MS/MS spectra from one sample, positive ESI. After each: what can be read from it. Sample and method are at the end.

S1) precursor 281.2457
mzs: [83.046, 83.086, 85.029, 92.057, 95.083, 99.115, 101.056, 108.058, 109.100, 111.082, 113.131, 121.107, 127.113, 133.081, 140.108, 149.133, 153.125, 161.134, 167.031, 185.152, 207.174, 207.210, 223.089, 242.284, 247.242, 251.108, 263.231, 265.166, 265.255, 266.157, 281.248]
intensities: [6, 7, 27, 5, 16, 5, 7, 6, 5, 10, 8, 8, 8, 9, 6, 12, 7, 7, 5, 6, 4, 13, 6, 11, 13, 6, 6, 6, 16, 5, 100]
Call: Ion formula probably C18H33O2+. This scan alone may not settle the call. Observed at 450 s.

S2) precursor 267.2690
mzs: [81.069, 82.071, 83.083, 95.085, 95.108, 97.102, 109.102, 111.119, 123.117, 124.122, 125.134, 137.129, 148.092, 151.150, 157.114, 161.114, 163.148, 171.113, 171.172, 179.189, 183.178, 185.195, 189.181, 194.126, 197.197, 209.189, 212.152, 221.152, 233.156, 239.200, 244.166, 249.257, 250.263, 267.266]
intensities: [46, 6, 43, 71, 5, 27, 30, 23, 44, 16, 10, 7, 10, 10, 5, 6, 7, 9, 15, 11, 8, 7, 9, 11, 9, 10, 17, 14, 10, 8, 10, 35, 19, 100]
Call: The ion is C18H35O+. This scan alone may not settle the call. Observed at 429 s.

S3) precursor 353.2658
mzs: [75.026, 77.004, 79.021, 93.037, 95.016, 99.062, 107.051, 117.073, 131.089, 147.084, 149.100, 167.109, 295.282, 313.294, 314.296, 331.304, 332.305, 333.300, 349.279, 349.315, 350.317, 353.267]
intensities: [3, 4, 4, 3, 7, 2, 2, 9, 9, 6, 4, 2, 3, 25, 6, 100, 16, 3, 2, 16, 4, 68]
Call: The ion is C19H38NaO4+. Another ion of the same compound would help confirm this. Much of the strong signal is not assigned to this ion. Observed at 431 s.

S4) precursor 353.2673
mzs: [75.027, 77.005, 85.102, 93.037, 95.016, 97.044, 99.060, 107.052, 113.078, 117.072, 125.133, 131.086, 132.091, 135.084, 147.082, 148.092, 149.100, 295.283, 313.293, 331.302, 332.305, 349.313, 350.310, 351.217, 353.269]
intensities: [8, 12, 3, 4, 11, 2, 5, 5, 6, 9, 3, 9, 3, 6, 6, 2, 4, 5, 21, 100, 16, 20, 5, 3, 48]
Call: The ion is C19H38NaO4+. Another ion of the same compound would help confirm this. Much of the strong signal is not assigned to this ion. Observed at 430 s.

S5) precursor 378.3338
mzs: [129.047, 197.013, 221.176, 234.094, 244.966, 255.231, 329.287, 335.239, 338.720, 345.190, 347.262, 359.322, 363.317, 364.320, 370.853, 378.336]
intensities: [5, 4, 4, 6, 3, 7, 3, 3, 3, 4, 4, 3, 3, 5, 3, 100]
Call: Ion formula probably C24H44NO2+. This scan alone may not settle the call. Observed at 424 s.

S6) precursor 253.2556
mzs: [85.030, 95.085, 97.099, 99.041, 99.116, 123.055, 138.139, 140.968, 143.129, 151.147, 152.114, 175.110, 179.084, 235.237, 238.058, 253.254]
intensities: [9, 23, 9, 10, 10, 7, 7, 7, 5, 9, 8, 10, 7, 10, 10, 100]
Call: No confident match or formula. Observed at 422 s.

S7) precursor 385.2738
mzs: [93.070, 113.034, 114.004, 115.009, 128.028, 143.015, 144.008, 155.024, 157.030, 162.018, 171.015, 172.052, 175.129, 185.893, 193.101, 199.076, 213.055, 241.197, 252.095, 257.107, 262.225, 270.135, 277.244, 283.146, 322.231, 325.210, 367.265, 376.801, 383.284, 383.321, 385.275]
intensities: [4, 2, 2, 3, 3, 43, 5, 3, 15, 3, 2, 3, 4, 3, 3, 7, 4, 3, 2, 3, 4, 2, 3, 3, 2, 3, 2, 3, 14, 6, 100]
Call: Ion formula probably C25H37O3+. Observed at 442 s.

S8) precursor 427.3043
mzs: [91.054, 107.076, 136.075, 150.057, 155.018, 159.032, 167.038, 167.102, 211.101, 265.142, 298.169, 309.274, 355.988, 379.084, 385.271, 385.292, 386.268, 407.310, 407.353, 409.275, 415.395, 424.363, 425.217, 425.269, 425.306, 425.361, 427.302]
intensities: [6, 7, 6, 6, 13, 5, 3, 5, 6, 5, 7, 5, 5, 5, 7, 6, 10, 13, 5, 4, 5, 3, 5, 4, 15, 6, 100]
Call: Losses from the precursor: C2H2O to 385.292. Fragments with one fitting formula: 91.054 C7H7+. Commonly read as 91.054 (benzyl or tropylium), though other structures fit. Observed at 447 s.

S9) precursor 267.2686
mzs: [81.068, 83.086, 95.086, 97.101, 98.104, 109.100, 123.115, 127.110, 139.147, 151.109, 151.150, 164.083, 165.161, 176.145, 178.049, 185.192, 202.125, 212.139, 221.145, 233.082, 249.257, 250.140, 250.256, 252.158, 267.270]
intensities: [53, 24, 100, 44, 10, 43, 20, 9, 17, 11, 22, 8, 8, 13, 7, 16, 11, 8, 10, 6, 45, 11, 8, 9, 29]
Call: The ion is C18H35O+. This scan alone may not settle the call. Confidence 0.92. Observed at 426 s.
Peak assignments: 83.086 C6H11+ | 95.086 C7H11+ | 97.101 C7H13+ | 139.147 C10H19+ | 249.257 C18H33+ (loss of H2O) | 267.270 precursor

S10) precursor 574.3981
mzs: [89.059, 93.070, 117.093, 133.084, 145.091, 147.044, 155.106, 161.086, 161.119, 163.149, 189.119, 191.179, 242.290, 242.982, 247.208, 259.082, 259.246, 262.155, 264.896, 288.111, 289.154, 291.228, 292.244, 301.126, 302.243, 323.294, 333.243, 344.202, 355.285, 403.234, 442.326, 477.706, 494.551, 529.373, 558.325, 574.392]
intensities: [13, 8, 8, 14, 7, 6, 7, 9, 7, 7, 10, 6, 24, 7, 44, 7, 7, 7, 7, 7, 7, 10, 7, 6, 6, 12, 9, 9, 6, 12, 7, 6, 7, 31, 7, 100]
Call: Losses from the precursor: CH3NO to 529.373. Fragments with one fitting formula: 93.070 C7H9+, 89.059 C4H9O2+. Commonly read as 89.059 (polyethylene glycol unit), though other structures fit. Observed at 412 s.

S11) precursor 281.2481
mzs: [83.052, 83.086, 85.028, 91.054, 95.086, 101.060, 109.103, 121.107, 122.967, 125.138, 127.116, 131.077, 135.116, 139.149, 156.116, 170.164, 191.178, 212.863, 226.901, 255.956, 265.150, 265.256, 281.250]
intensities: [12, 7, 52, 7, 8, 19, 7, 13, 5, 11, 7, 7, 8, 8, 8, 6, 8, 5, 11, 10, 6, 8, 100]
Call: Fragments with one fitting formula: 135.116 C10H15+, 101.060 C5H9O2+, 95.086 C7H11+, 85.028 C4H5O2+, 83.086 C6H11+. Formula candidates: C18H33O2+ 0.45. Observed at 441 s.

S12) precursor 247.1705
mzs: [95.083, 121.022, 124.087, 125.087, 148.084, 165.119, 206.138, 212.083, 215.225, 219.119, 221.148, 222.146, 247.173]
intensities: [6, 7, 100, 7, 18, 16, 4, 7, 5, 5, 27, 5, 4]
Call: Ion formula probably C16H23O2+. This scan alone may not settle the call. Observed at 437 s.

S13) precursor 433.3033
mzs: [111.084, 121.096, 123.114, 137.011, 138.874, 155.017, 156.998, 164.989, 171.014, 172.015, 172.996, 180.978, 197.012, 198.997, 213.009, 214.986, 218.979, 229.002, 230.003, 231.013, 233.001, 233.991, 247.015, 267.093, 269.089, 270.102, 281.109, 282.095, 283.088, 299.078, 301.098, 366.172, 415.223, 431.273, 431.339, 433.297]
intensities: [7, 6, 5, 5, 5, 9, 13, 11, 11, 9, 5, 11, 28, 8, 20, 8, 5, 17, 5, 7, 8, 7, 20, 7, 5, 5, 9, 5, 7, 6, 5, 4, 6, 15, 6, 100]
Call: Fragments with one fitting formula: 121.096 C4H13N2O2+. Observed at 448 s.

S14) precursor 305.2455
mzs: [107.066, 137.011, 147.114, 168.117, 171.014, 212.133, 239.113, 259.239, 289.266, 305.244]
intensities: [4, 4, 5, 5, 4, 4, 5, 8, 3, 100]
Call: Ion formula probably C18H34NaO2+. Another ion of the same compound would help confirm this. Observed at 414 s.

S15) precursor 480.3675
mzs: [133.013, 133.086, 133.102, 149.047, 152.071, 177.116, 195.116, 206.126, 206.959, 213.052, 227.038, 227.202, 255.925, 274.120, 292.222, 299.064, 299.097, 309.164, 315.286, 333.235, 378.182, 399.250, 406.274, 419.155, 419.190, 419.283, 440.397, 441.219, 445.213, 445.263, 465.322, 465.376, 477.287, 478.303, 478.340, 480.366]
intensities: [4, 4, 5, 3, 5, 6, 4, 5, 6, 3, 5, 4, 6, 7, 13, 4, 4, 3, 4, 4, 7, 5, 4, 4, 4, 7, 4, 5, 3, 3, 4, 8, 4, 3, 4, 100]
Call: Fragments with one fitting formula: 152.071 C8H10NO2+, 133.102 C10H13+, 133.086 C6H13O3+. Commonly read as 133.086 (polyethylene glycol unit), though other structures fit. Observed at 413 s.

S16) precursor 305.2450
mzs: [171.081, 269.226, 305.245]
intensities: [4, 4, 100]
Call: The ion is C18H34NaO2+. Another ion of the same compound would help confirm this. Observed at 421 s.

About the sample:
MS platform: maXis
Study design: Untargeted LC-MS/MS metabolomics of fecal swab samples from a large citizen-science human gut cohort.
Sample: run type: blank
Dataset: AmericanGut3K dataset
